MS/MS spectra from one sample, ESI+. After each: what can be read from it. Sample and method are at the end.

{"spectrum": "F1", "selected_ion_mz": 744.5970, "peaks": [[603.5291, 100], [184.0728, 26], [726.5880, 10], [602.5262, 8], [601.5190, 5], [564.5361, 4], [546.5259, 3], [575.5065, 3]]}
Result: Tentative formulas, best first: C41H83N3O6P+ (93% of fragment height). Mass differences fit H2O to 726.5880. Retention 6.8 min.

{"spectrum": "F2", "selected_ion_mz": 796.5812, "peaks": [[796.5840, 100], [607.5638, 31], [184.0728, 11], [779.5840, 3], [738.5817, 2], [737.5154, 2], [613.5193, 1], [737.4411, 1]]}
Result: Best ion formula, uncertain: C45H83NO8P+. Retention 6.8 min.

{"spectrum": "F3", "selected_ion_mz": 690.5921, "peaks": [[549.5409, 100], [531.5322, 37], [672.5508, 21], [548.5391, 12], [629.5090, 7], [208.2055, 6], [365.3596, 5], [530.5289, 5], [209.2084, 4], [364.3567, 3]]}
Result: Likely inorganic or metal-containing ion. Estimated probability 0.65. Retention 6.8 min.

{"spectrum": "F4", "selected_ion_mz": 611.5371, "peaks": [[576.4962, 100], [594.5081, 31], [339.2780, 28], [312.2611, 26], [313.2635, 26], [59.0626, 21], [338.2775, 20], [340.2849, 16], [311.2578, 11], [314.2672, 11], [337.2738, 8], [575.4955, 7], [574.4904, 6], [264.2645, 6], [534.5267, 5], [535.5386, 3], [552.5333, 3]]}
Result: Tentative formulas, best first: C36H71N2O5+ (63% of fragment height). Top candidate: [M+NH4]+ of C36H67NO5. If C36H71N2O5+: main product ions: 594.5081 C36H68NO5+, 576.4962 C36H66NO4+, 313.2635 C21H33N2+. Mass differences fit NH3 to 594.5081. Retention 7.2 min.

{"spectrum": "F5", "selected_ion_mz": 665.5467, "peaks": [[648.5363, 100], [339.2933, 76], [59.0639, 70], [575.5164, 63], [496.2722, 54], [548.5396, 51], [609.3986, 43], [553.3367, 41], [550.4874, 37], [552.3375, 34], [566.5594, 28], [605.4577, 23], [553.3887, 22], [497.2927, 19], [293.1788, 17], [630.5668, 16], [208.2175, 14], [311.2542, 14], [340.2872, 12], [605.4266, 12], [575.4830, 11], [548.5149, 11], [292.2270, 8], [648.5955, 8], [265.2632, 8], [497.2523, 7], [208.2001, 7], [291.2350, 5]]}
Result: Ion formula C39H73N2O6+; adduct and structure open. Another ion of the same compound would help confirm this. Retention 7.5 min.

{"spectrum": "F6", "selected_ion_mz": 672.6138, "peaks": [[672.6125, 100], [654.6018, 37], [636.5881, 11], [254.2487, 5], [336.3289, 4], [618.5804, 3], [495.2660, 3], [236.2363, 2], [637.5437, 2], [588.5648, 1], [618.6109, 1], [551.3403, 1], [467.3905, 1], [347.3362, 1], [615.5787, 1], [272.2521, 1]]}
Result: Tentative formulas, best first: C40H82NO6+ (54% of fragment height). Top candidate: [M+H]+ of C40H81NO6. If C40H82NO6+: peaks explained: 654.6018 C40H80NO5+, 636.5881 C40H78NO4+, 618.5804 C40H76NO3+, 254.2487 C16H32NO+. Mass differences fit H2O to 654.6018. Retention 7.6 min.

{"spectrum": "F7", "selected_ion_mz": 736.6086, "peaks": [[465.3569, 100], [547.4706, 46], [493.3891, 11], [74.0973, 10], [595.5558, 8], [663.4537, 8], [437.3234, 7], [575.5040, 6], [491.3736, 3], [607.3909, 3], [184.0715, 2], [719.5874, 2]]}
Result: Main product ions: 547.4706 C35H63O4+, 465.3569 C28H49O5+. C44H82NO7+; most likely C44H78O7 as [M+NH4]+. No structure assigned. Estimated probability 0.81. Retention 7.6 min.

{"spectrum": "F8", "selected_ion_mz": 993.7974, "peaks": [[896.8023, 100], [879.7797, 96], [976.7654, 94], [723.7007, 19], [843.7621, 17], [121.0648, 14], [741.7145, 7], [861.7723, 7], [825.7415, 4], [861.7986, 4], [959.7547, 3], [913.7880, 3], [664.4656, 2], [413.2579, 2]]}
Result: Mass differences fit NH3 to 976.7654. By mass alone: 121.0648 C8H9O+. Retention 7.7 min.

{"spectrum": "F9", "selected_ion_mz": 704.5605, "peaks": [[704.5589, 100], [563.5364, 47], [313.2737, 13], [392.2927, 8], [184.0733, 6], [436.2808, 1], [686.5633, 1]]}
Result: Ion formula C39H79NO7P+; adduct and structure open. A better scan would help confirm this. Estimated probability 0.95. Retention 7.8 min.

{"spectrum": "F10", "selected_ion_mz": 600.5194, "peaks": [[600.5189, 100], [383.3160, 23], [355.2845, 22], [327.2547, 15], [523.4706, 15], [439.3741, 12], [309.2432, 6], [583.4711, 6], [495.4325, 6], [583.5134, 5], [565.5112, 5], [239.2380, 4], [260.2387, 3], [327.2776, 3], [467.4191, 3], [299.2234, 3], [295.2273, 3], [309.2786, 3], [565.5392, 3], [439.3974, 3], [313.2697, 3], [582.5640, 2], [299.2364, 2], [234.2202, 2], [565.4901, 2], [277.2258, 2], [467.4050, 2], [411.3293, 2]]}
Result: Best ion formula, uncertain: C35H70NO6+. Estimated probability 0.90. Retention 7.9 min.

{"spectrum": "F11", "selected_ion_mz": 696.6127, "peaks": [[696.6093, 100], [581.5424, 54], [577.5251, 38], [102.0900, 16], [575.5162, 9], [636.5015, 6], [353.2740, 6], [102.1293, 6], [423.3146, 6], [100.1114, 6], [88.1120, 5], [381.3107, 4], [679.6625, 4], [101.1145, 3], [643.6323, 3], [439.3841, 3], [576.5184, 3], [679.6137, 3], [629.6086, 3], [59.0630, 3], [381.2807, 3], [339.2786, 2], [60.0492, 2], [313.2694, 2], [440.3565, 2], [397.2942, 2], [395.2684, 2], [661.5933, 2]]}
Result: By mass alone: 100.1114 C6H14N+, 88.1120 C5H14N+. Retention 8.0 min.

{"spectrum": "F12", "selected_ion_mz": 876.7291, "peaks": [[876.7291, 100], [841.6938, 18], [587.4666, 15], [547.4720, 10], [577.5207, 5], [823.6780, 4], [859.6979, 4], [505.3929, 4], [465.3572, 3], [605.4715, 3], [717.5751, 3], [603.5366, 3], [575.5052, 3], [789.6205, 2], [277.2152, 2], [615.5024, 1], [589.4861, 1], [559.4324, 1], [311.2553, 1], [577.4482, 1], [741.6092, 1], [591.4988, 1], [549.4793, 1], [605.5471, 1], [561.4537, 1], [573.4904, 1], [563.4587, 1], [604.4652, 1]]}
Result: Mass differences fit NH3 to 859.6979, H2O + NH3 to 841.6938. Retention 8.1 min.

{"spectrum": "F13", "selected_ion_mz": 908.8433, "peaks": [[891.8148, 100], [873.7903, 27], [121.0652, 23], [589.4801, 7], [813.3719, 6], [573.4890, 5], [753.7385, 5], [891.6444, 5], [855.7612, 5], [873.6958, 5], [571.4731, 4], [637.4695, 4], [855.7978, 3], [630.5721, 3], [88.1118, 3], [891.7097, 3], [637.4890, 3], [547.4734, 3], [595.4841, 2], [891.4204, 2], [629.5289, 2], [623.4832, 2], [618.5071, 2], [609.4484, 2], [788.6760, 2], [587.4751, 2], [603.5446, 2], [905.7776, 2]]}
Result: Mass differences fit NH3 to 891.8148. By mass alone: 121.0652 C8H9O+. Retention 8.5 min.

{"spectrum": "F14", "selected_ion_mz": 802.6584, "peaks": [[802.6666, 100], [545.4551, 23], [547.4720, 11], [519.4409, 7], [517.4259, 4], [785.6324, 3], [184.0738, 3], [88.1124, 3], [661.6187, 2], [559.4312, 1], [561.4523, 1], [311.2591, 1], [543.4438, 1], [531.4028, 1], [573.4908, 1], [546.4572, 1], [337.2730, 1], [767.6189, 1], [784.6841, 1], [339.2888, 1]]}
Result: Mass differences fit NH3 to 785.6324. By mass alone: 88.1124 C5H14N+. Retention 8.8 min.

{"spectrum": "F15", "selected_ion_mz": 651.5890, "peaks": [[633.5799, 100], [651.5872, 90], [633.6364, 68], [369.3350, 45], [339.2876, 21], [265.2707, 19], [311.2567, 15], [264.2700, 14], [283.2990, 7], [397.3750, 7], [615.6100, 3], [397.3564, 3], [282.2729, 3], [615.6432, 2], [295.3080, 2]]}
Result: Best ion formula, uncertain: C41H79O5+. Another ion of the same compound would help confirm this. Estimated probability 0.70. Retention 8.9 min.

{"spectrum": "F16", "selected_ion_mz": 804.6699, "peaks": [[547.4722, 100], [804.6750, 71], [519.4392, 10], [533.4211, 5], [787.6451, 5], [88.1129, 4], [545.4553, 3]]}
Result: Assigned ions: 547.4722 C35H63O4+, 519.4392 C33H59O4+. Best ion formula, uncertain: C49H90NO7+. Retention 9.0 min.

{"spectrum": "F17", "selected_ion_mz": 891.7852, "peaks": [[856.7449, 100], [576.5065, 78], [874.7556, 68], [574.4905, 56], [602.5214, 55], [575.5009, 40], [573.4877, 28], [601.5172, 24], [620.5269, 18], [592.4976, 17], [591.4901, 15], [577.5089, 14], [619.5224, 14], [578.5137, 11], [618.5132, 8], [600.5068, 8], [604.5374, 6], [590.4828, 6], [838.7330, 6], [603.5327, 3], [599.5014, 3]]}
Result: Best ion formula, uncertain: C55H104NO7+. Retention 9.1 min.

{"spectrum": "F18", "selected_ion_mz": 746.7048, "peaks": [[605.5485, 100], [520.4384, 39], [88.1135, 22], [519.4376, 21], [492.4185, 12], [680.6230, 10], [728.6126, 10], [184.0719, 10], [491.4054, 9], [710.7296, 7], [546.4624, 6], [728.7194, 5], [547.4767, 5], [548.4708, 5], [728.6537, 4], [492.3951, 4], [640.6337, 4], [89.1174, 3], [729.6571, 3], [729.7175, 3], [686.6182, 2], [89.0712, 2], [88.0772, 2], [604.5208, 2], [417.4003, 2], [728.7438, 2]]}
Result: Tentative formulas, best first: C48H92NO4+ (49% of fragment height). Retention 9.3 min.

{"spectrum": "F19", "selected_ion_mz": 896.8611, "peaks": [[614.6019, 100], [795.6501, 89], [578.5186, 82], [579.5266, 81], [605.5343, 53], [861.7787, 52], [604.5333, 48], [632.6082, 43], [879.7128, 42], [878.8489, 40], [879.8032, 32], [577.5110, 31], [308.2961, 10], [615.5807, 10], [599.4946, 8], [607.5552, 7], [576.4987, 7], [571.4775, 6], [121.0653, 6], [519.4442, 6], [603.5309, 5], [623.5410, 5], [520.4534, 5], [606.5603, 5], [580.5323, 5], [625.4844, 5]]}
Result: Mass differences fit H2O to 878.8489. By mass alone: 121.0653 C8H9O+. Retention 9.6 min.

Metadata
Organism: Aedes albopictus
Time: 11 days post-oviposition
Method: QTOF positive mode
Treatment: short day photoperiod (8h light:16h dark), diapause
Material: eggs
Data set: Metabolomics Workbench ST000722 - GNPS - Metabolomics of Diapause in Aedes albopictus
